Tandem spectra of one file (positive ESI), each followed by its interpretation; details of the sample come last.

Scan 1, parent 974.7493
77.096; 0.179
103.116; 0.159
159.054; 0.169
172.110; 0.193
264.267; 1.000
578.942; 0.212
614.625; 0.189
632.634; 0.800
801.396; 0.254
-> Probably Hex2Cer 42:1;O2, C54H103NO13, as [M+H]+. Confidence 0.80.

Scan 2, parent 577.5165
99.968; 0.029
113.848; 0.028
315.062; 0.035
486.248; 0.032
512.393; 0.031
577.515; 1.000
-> The ion is C35H70NaO4+. This ion alone may not settle the call.

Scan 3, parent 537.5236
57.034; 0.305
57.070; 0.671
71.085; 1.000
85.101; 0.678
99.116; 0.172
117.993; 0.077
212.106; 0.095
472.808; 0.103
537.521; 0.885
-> Best ion formula, uncertain: C35H69O3+. Confidence 0.60.

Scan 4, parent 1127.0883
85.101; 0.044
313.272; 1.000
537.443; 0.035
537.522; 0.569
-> Best ion formula, uncertain: C70H144NO8+.

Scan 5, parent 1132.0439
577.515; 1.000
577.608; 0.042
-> The ion is C70H140NaO8+. This ion alone may not settle the call. Much of the strong signal is not assigned to this ion.

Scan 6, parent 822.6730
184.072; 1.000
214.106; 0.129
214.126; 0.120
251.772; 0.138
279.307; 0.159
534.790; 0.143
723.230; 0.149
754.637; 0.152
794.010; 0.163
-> A weak lead: PE O-44:3, C49H94NO7P, [M+H-H2O]+.

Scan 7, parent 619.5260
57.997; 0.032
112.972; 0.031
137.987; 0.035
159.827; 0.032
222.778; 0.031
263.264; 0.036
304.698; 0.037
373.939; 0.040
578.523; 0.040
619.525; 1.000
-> The ion is C37H72NaO5+. This ion alone may not settle the call.

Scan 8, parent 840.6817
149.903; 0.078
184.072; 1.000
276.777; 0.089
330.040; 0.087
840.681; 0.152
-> Best ion formula, uncertain: C49H95NO7P+. Confidence 0.65.

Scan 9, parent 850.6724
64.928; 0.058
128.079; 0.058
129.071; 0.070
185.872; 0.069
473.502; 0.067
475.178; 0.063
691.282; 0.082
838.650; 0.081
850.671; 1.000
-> Best ion formula, uncertain: C48H93NNaO9+. This ion alone may not settle the call.

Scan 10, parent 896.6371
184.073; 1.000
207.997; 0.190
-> Best ion formula, uncertain: C50H91NO10P+. Confidence 0.79.

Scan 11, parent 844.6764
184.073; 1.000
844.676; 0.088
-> C48H95NO8P+; most likely C48H94NO8P as [M+H]+. No structure assigned. Class: Glycerophospholipids. A better scan would help confirm this. Confidence 0.81.

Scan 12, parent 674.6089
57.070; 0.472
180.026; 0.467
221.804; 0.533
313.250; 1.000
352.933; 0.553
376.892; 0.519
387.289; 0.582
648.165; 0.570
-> Best ion formula, uncertain: C43H80NO4+.

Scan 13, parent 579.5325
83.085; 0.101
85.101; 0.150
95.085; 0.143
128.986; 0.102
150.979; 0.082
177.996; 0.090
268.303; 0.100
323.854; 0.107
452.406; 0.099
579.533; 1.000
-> Best ion formula, uncertain: C37H71O4+. This ion alone may not settle the call.

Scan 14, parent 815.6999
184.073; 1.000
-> C47H96N2O6P+; most likely C47H95N2O6P as [M+H]+. No structure assigned. Confidence 0.90.

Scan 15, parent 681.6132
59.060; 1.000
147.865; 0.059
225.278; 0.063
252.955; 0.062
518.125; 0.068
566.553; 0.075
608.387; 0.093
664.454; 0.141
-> Best ion formula, uncertain: C41H81N2O5+. Confidence 0.76.

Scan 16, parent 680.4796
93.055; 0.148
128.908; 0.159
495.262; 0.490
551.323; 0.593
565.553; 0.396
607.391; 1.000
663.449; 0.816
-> Losses from the precursor: NH3 to 663.449. Likely Tris(2,4-di-tert-butylphenyl)phosphate, CC(C)(C)c1ccc(OP(=O)(Oc2ccc(C(C)(C)C)cc2C(C)(C)C)Oc2ccc(C(C)(C)C)cc2C(C)(C)C)c(C(C)(C)C)c1 (C42H63O4P, [M+NH4]+). Class: Organic phosphoric acids and derivatives. Confidence 0.71.
Ranked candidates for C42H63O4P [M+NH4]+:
  71% Tris(2,4-di-tert-butylphenyl)phosphate, CC(C)(C)c1ccc(OP(=O)(Oc2ccc(C(C)(C)C)cc2C(C)(C)C)Oc2ccc(C(C)(C)C)cc2C(C)(C)C)c(C(C)(C)C)c1
  4% tris(3,5-ditert-butylphenyl) phosphate, CC(C)(C)c1cc(OP(=O)(Oc2cc(C(C)(C)C)cc(C(C)(C)C)c2)Oc2cc(C(C)(C)C)cc(C(C)(C)C)c2)cc(C(C)(C)C)c1
  25% something else

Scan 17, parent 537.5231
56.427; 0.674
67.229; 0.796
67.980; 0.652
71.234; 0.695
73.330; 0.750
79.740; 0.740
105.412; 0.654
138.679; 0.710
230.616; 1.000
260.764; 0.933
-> The ion is C35H69O3+. This ion alone may not settle the call. Much of the strong signal is not assigned to this ion.

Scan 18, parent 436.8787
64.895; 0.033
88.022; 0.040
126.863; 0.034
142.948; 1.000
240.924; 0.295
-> Likely inorganic or metal-containing ion. Confidence 0.65.

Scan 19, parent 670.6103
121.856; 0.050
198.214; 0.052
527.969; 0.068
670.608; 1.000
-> The ion is C42H81NNaO3+. This ion alone may not settle the call.

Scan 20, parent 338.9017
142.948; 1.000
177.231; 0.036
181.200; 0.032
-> Likely inorganic or metal-containing ion. Confidence 0.65.

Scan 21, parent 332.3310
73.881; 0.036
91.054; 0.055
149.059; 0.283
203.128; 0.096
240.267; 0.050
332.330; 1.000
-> The ion is C23H42N+.

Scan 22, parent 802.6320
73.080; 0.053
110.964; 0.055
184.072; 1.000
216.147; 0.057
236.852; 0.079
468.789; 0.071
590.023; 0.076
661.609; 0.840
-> Losses from the precursor: C2H8NO4P to 661.609. Best ion formula, uncertain: C45H89NO8P+. Class: Glycerophospholipids. Confidence 0.88.

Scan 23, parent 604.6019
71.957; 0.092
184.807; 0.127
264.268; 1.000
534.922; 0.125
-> Best ion formula, uncertain: C40H78NO2+. Class: Sphingolipids. Confidence 0.88.

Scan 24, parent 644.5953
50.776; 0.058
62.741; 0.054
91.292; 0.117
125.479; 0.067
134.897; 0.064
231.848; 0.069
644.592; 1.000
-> The ion is C40H79NNaO3+. This ion alone may not settle the call.

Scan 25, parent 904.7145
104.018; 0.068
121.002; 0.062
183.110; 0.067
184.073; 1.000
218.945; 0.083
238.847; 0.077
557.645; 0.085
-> Probably PC O-46:6, C54H98NO7P, as [M+H]+. Confidence 0.80.

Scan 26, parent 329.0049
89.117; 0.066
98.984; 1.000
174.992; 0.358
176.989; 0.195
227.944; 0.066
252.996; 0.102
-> Best ion formula, uncertain: C9H19Cl3O4P+. The selected precursor is its M+2 isotope peak. Confidence 0.75.

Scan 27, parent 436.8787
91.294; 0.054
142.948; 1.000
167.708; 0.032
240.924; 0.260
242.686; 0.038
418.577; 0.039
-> Probably not a sample metabolite as such: salt cluster ion, C4H11O12P2Na2K2+. A better scan would help confirm this. Confidence 0.69.

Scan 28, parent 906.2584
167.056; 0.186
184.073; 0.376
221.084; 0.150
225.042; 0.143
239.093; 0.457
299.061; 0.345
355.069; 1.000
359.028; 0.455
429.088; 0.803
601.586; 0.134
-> Likely siloxane background ion. Confidence 0.95.

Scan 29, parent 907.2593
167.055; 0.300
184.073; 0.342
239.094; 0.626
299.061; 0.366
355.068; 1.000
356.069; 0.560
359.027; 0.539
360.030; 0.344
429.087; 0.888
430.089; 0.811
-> Likely siloxane background ion. Confidence 0.95.

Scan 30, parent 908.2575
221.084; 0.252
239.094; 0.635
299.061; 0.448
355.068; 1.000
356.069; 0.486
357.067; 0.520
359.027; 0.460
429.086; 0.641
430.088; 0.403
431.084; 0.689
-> Likely siloxane background ion. Confidence 0.95.

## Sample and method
Organism or sample type: Homo sapiens
Acquired on: Thermo Q Exactive Orbitrap
This injection: material: prostate cancer cells; genotype: empty vector control; strain: CWR22res; extract: butanol-methanol 1:1; condition: CWR22res_EV; chromatography: Reversed phase; Acquity CSH C18 (100 x 2.1mm, 1.7um)
Title: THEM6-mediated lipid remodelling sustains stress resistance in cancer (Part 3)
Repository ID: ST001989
